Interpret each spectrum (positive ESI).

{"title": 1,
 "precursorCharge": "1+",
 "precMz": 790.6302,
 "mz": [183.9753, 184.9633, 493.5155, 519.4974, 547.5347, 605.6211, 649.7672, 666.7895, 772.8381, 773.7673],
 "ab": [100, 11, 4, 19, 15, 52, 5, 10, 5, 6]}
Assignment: Tentative composition C44H89NO8P+. RT = 68.3 min

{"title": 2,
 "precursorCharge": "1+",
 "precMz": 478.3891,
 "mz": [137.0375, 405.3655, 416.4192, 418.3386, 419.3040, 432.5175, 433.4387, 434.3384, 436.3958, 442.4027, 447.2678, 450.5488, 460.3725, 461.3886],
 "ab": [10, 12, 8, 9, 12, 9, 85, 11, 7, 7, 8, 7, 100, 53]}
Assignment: Tentative composition C29H52NO4+. RT = 68.4 min

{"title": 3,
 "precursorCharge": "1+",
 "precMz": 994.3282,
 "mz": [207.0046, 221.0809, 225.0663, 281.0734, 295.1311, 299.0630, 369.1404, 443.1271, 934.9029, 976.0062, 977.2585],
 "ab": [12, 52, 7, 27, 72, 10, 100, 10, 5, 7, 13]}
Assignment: Likely siloxane background ion. A better scan would help confirm this. Estimated probability 0.93. RT = 68.5 min

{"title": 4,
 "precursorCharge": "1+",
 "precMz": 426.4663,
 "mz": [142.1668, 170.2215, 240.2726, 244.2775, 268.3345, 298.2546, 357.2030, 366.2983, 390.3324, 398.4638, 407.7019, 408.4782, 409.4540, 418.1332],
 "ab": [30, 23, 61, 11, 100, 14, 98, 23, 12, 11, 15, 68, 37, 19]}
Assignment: The ion is C28H60NO+. A better scan would help confirm this. Some main peaks are unassigned, so the spectrum may be mixed. RT = 68.5 min

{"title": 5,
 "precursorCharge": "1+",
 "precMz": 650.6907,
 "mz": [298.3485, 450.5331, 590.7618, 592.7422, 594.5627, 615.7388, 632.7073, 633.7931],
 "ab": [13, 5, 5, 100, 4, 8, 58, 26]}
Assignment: Likely inorganic or metal-containing ion. Estimated probability 0.65. RT = 68.8 min

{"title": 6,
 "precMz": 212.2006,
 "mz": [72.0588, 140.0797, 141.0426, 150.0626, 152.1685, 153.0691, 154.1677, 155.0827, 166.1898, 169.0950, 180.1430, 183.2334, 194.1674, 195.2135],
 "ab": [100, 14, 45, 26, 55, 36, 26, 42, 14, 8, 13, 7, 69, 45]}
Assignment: Tentative composition C13H26NO+. Some main peaks are unassigned, so the spectrum may be mixed. RT = 68.8 min

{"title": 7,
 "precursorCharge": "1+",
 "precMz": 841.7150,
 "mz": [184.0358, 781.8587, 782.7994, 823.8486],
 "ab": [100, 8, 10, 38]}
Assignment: Tentative composition C49H98N2O6P+. RT = 69.1 min

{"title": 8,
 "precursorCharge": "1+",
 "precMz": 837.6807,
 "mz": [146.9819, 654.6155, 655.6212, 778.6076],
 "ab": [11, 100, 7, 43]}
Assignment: Likely the lipid SM 42:1;O2 (C47H95N2O6P, [M+Na]+). Estimated probability 0.82. RT = 69.2 min.
Fragment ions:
  778.6076 C44H86NNaO6P+ loss of C3H9N
  146.9819 C2H5NaO4P+

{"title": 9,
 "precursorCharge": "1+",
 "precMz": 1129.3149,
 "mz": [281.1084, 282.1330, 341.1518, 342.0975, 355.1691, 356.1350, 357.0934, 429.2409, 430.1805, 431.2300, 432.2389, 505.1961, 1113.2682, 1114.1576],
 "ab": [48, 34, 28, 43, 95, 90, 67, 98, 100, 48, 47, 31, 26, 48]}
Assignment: Likely siloxane background ion. A better scan would help confirm this. Estimated probability 0.93. RT = 69.3 min

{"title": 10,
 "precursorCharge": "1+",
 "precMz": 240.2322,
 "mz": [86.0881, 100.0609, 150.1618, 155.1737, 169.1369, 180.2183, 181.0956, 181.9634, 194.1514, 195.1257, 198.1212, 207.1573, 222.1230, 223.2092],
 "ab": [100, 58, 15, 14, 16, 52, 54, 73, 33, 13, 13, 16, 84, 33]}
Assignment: Tentative composition C15H30NO+. Some main peaks are unassigned, so the spectrum may be mixed. RT = 69.4 min

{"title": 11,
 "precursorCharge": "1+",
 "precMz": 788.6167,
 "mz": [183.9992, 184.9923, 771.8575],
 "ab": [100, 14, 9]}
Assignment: Tentative composition C44H87NO8P+. A better scan would help confirm this. RT = 69.5 min

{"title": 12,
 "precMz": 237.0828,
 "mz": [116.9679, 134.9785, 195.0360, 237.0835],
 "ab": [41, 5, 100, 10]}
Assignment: Likely calcium adduct ion: CaC8H21O3S+. Estimated probability 0.93. RT = 69.6 min

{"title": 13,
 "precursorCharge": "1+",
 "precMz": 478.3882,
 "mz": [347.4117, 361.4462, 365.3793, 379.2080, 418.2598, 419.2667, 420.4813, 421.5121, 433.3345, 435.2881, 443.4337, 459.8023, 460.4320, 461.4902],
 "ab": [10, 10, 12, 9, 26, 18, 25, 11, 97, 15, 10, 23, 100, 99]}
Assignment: Tentative composition C29H52NO4+. A better scan would help confirm this. RT = 69.6 min

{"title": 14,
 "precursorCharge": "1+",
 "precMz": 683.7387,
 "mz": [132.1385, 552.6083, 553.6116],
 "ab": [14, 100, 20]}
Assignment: Likely inorganic or metal-containing ion. Estimated probability 0.80. RT = 69.8 min

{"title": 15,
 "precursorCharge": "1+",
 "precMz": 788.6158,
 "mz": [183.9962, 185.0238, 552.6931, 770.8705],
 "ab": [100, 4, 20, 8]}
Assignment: Tentative composition C44H87NO8P+. RT = 70.0 min

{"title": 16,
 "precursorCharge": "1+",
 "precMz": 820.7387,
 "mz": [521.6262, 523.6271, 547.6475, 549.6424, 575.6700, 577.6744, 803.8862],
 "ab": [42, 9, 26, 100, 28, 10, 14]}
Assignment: The ion is C51H98NO6+. A better scan would help confirm this. RT = 70.0 min

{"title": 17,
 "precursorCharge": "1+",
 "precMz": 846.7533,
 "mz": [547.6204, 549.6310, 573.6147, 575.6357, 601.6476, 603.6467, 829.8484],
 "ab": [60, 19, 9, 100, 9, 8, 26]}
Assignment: Tentative composition C53H100NO6+. Estimated probability 0.61. RT = 70.0 min.
Fragment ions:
  549.6310 C39H81+

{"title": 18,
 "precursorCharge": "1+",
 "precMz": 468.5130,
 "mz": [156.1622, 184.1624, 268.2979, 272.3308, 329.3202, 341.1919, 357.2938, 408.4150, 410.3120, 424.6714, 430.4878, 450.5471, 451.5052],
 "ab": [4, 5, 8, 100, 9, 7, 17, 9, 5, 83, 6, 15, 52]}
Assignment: The ion is C31H66NO+. A better scan would help confirm this. Some main peaks are unassigned, so the spectrum may be mixed. RT = 70.4 min

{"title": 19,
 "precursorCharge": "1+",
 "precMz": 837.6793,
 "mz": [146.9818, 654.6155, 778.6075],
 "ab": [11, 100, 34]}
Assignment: Likely the lipid SM 42:1;O2 (C47H95N2O6P, [M+Na]+). Estimated probability 0.83. RT = 70.4 min.
Fragment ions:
  778.6075 C44H86NNaO6P+ loss of C3H9N
  146.9818 C2H5NaO4P+

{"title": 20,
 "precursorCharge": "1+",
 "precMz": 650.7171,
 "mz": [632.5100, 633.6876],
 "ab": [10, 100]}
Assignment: Likely inorganic or metal-containing ion. A better scan would help confirm this. Estimated probability 0.77. RT = 70.5 min

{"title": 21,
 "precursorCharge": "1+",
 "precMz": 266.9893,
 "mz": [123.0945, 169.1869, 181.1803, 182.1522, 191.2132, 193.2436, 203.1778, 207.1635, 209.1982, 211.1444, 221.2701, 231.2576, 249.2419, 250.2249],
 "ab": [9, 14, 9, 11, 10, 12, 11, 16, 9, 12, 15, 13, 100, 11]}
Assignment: Likely inorganic or metal-containing ion. A better scan would help confirm this. Estimated probability 0.78. RT = 70.6 min

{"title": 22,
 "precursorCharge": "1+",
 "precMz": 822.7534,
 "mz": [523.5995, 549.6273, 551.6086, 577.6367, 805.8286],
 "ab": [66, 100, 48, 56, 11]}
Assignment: The ion is C51H100NO6+. A better scan would help confirm this. RT = 70.7 min

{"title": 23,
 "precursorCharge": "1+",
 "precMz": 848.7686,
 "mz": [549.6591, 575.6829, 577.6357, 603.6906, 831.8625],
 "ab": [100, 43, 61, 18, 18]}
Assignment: Tentative composition C53H102NO6+. RT = 70.7 min

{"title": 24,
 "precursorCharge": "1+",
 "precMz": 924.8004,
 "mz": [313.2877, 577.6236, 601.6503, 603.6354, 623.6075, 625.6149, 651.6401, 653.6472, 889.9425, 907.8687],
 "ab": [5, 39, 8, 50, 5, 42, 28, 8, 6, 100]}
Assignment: Tentative composition C59H106NO6+. RT = 70.8 min

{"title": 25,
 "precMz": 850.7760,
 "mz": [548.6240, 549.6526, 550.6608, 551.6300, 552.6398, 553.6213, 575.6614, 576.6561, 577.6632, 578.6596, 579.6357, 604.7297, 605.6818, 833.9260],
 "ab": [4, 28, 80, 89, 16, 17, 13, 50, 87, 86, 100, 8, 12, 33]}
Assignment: Tentative composition C53H102NO6+. The selected precursor is its M+2 isotope peak. RT = 70.9 min

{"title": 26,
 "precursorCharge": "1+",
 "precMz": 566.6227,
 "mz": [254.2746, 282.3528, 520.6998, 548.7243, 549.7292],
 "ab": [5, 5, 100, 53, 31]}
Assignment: The ion is C38H80NO+. A better scan would help confirm this. RT = 70.9 min

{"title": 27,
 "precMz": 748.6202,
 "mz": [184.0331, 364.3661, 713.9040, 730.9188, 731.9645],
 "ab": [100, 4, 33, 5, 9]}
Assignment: Tentative composition C42H87NO7P+. A better scan would help confirm this. Some main peaks are unassigned, so the spectrum may be mixed. RT = 70.9 min

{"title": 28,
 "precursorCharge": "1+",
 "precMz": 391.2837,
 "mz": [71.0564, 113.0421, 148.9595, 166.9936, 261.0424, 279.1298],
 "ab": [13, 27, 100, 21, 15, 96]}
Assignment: Tentative composition C24H39O4+. A better scan would help confirm this. Some main peaks are unassigned, so the spectrum may be mixed. RT = 71.0 min

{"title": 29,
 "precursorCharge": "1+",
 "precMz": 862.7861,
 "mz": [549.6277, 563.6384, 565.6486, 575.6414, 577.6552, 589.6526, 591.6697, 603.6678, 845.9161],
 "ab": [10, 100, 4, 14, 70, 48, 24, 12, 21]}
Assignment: Tentative composition C54H104NO6+. A better scan would help confirm this. Estimated probability 0.69. RT = 71.1 min

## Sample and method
Source: Homo sapiens
Instrument: LTQ Orbitrap Velos
Run details: treatment: mock infection (no virus); material: primary lung fibroblasts; time: 36 h; method: lipidomics LC-MS/MS, positive mode, HSS T3, LTQ Orbitrap Velos
Title: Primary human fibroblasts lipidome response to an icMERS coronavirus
